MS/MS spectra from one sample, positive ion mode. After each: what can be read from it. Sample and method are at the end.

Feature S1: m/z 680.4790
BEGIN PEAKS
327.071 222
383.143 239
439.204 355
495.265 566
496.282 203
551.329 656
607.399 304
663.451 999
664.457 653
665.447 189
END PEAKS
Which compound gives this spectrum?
Tentatively Tris(2,4-di-tert-butylphenyl)phosphate, CC(C)(C)c1ccc(OP(=O)(Oc2ccc(C(C)(C)C)cc2C(C)(C)C)Oc2ccc(C(C)(C)C)cc2C(C)(C)C)c(C(C)(C)C)c1 (C42H63O4P, [M+NH4]+). Class: Organic phosphoric acids and derivatives. Confidence 0.60. Retention time: 878 s.
Candidates for C42H63O4P [M+NH4]+, with the chance of each: 0.60 Tris(2,4-di-tert-butylphenyl)phosphate, CC(C)(C)c1ccc(OP(=O)(Oc2ccc(C(C)(C)C)cc2C(C)(C)C)Oc2ccc(C(C)(C)C)cc2C(C)(C)C)c(C(C)(C)C)c1 | 0.40 not listed
Annotated peaks: 439.204 C26H32O4P+ | 495.265 C30H40O4P+ | 551.329 C34H48O4P+ | 663.451 C42H64O4P+ (NH3 lost)

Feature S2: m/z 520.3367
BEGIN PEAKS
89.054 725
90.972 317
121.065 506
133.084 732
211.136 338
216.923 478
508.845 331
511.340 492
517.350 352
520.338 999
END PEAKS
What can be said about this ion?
Formula: undetermined. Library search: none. Retention time: 840 s.

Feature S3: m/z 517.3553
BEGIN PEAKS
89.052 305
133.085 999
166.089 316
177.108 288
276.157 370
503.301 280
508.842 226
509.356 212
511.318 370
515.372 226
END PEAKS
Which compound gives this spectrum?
Tentative composition C28H51O8+. The selected precursor is its M+2 isotope peak. Retention time: 870 s.

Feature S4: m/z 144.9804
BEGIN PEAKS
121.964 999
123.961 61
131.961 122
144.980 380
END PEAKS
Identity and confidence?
Reads as inorganic or metal-containing ion. This scan alone may not settle the call. Confidence 0.68. Retention time: 846 s.

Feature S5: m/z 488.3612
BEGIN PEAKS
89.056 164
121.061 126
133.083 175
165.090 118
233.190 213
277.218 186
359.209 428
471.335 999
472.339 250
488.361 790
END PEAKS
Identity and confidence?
Composition C26H50NO7+; not identified further. This scan alone may not settle the call. Retention time: 855 s.

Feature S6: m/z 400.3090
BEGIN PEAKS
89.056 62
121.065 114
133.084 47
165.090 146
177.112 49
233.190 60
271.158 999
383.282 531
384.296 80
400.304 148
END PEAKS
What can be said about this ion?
Composition C22H42NO5+; not identified further. This scan alone may not settle the call. Some main peaks are unassigned, so the spectrum may be mixed. Retention time: 847 s.

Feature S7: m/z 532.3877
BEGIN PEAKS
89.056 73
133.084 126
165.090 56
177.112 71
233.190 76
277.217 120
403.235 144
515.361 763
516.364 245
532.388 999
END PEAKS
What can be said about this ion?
[M+NH4]+ of C28H50O8, probably CC(C)(C)CC(C)(C)c1ccc(OCCOCCOCCOCCOCCOCCOCCO)cc1. Class: Benzene and substituted derivatives. Confidence 0.76. Retention time: 855 s.
Candidates for C28H50O8 [M+NH4]+, with the chance of each: 0.76 CC(C)(C)CC(C)(C)c1ccc(OCCOCCOCCOCCOCCOCCOCCO)cc1 | 0.04 CCCCCC(C)(C)c1ccc(OCCOCCOCCOCCOCCOCCOCCO)cc1 | 0.20 not listed
Annotated peaks: 165.090 C10H13O2+ | 233.190 C16H25O+ (piece *CCOc1ccc(C(C)(C)CC(C)(C)C)cc1) | 277.217 C18H29O2+ (piece *CCOCCOc1ccc(C(C)(C)CC(C)(C)C)cc1) | 403.235 C20H35O8+ (piece *c1ccc(OCCOCCOCCOCCOCCOCCOCCO)cc1) | 515.361 C28H51O8+ (NH3 lost) | 532.388 C28H54NO8+ (precursor)

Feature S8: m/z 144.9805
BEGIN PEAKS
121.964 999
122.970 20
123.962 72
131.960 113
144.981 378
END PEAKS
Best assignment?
Reads as inorganic or metal-containing ion. This scan alone may not settle the call. Confidence 0.76. Retention time: 874 s.

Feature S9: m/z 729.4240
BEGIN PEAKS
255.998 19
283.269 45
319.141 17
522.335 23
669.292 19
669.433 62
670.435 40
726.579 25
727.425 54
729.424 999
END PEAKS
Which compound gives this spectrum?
Tentative composition C36H66KO12+. This ion alone may not settle the call. Retention time: 836 s.

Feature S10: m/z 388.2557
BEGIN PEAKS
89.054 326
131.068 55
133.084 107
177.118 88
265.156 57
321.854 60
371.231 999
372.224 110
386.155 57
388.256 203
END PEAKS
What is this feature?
Composition C16H38NO9+; not identified further. This scan alone may not settle the call. Retention time: 870 s.

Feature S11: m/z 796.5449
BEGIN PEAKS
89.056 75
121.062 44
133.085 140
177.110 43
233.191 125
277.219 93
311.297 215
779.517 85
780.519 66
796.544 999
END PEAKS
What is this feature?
Tentative composition C40H78NO14+. Retention time: 861 s.

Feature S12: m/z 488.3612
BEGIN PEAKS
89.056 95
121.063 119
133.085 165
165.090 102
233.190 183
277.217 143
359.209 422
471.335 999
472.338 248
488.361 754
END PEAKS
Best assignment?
Composition C26H50NO7+; not identified further. This scan alone may not settle the call. Retention time: 820 s.

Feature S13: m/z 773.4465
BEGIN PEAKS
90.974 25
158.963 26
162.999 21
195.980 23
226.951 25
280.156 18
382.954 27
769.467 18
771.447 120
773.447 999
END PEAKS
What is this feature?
Tentative composition C41H66NaO12+. This scan alone may not settle the call. Retention time: 871 s.

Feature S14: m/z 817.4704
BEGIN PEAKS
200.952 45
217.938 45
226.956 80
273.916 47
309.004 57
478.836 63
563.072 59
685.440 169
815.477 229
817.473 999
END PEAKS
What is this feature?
Composition C40H74KO14+; not identified further. This ion alone may not settle the call. Retention time: 877 s.

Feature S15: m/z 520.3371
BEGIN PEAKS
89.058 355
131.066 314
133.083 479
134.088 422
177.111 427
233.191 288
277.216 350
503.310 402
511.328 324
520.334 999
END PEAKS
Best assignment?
Tentative composition C22H50NO12+. This scan alone may not settle the call. Retention time: 868 s.

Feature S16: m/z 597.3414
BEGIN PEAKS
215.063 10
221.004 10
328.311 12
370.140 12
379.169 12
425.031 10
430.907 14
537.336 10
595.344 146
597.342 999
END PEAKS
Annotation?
Composition C30H54KO9+; not identified further. This ion alone may not settle the call. Retention time: 865 s.

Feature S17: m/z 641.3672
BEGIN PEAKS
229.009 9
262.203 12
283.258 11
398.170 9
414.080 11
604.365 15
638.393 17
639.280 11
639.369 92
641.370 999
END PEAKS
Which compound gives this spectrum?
Composition C32H58KO10+; not identified further. This ion alone may not settle the call. Retention time: 866 s.

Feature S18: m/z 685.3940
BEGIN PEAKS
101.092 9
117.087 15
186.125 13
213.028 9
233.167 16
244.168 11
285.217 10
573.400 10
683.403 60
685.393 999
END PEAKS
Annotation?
Composition C34H62KO11+; not identified further. This ion alone may not settle the call. Retention time: 870 s.

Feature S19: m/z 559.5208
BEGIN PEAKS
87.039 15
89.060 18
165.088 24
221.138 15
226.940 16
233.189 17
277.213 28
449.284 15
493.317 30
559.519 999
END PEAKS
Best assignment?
Tentative composition C34H68N2NaO2+. This ion alone may not settle the call. Retention time: 857 s.

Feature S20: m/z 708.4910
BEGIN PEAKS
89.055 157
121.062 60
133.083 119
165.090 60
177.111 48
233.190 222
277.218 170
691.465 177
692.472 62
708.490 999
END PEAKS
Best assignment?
Tentative composition C36H70NO12+. This scan alone may not settle the call. Retention time: 817 s.

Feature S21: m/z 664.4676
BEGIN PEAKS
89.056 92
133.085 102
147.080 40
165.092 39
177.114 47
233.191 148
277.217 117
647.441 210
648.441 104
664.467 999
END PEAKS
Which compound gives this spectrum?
Composition C34H66NO11+; not identified further. Class: Benzene and substituted derivatives. Confidence 0.99. Retention time: 851 s.
Annotated peaks: 133.085 C6H13O3+ | 147.080 C10H11O+ | 165.092 C10H13O2+ | 233.191 C16H25O+ | 277.217 C18H29O2+ | 664.467 C34H66NO11+ (precursor)

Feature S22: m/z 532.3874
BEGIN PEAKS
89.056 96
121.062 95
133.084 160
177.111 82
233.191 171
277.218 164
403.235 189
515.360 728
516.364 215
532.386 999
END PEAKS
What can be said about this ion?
[M+NH4]+ of C28H50O8, probably CC(C)(C)CC(C)(C)c1ccc(OCCOCCOCCOCCOCCOCCOCCO)cc1. Class: Benzene and substituted derivatives. Confidence 0.76. Retention time: 819 s.
Candidates for C28H50O8 [M+NH4]+, with the chance of each: 0.76 CC(C)(C)CC(C)(C)c1ccc(OCCOCCOCCOCCOCCOCCOCCO)cc1 | 0.04 CCCCCC(C)(C)c1ccc(OCCOCCOCCOCCOCCOCCOCCO)cc1 | 0.20 not listed
Annotated peaks: 233.191 C16H25O+ (piece *CCOc1ccc(C(C)(C)CC(C)(C)C)cc1) | 277.218 C18H29O2+ (piece *CCOCCOc1ccc(C(C)(C)CC(C)(C)C)cc1) | 515.360 C28H51O8+ (NH3 lost) | 532.386 C28H54NO8+ (precursor)

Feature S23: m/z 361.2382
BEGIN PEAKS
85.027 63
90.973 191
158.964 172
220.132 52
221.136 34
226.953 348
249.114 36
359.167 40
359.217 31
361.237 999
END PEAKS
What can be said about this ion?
Tentative composition C20H34NaO4+. This scan alone may not settle the call. Retention time: 874 s.

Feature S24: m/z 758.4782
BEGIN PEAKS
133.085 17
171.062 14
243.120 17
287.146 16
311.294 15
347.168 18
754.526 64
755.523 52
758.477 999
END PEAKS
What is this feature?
Tentative composition C32H72NO18+. This ion alone may not settle the call. Retention time: 873 s.

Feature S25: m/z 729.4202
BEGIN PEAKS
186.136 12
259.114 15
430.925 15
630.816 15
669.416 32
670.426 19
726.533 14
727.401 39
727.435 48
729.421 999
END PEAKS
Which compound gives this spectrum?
Tentative composition C39H62NaO11+. This scan alone may not settle the call. Retention time: 867 s.

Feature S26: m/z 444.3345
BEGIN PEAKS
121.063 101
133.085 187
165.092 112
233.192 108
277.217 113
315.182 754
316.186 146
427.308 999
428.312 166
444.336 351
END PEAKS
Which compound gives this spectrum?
[M+NH4]+ of C24H42O6, probably CC(C)(C)CC(C)(C)c1ccc(OCCOCCOCCOCCOCCO)cc1. Class: Benzene and substituted derivatives. Confidence 0.75. Retention time: 860 s.
Candidates for C24H42O6 [M+NH4]+, with the chance of each: 0.75 CC(C)(C)CC(C)(C)c1ccc(OCCOCCOCCOCCOCCO)cc1 | 0.05 CCCCCC(C)(C)c1ccc(OCCOCCOCCOCCOCCO)cc1 | 0.20 not listed
Annotated peaks: 165.092 C10H13O2+ | 315.182 C16H27O6+ (piece *c1ccc(OCCOCCOCCOCCOCCO)cc1) | 427.308 C24H43O6+ (NH3 lost)

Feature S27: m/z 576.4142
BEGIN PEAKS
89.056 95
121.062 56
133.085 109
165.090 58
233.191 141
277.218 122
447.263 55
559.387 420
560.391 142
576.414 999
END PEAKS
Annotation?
[M+NH4]+ of C30H54O9, probably Anapoe-X-114, CC(C)(C)CC(C)(C)c1ccc(OCCOCCOCCOCCOCCOCCOCCOCCO)cc1. Class: Benzene and substituted derivatives. Confidence 0.75. Retention time: 853 s.
Candidates for C30H54O9 [M+NH4]+, with the chance of each: 0.75 Anapoe-X-114, CC(C)(C)CC(C)(C)c1ccc(OCCOCCOCCOCCOCCOCCOCCOCCO)cc1 | 0.04 CCCCCCCCc1ccc(OCCOCCOCCOCCOCCOCCOCCOCCO)cc1 | 0.21 not listed
Annotated peaks: 133.085 C6H13O3+ (piece *CCOCCOCCO) | 165.090 C10H13O2+ | 233.191 C16H25O+ (piece *CCOc1ccc(C(C)(C)CC(C)(C)C)cc1) | 277.218 C18H29O2+ (piece *CCOCCOc1ccc(C(C)(C)CC(C)(C)C)cc1) | 559.387 C30H55O9+ (NH3 lost) | 576.414 C30H58NO9+ (precursor)

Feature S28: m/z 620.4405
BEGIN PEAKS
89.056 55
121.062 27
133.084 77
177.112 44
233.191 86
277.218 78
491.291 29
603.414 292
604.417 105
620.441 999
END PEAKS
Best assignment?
Tentatively Igepal CA, CC(C)(C)CC(C)(C)c1ccc(OCCOCCOCCOCCOCCOCCOCCOCCOCCO)cc1 (C32H58O10, [M+NH4]+). Class: Benzene and substituted derivatives. Confidence 0.60. Retention time: 853 s.
Candidates for C32H58O10 [M+NH4]+, with the chance of each: 0.60 Igepal CA, CC(C)(C)CC(C)(C)c1ccc(OCCOCCOCCOCCOCCOCCOCCOCCOCCO)cc1 | 0.13 CCCCCCCCc1ccc(OCCOCCOCCOCCOCCOCCOCCOCCOCCO)cc1 | 0.27 not listed
Annotated peaks: 133.084 C6H13O3+ | 177.112 C8H17O4+ | 233.191 C16H25O+ | 603.414 C32H59O10+ (NH3 lost) | 620.441 C32H62NO10+ (precursor)

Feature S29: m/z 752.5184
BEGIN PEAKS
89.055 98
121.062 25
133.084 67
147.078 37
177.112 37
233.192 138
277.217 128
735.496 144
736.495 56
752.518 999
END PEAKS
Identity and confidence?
Composition C38H74NO13+; not identified further. Retention time: 859 s.

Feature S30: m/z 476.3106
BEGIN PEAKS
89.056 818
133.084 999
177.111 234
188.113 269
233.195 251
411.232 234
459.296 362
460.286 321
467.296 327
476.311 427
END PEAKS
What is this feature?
Tentative composition C20H46NO11+. This scan alone may not settle the call. Some main peaks are unassigned, so the spectrum may be mixed. Retention time: 839 s.

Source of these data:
Organism: Citrus sinensis
MS platform: maXis 4G
Extract: ethanol (100%)
Material: leaf
Project: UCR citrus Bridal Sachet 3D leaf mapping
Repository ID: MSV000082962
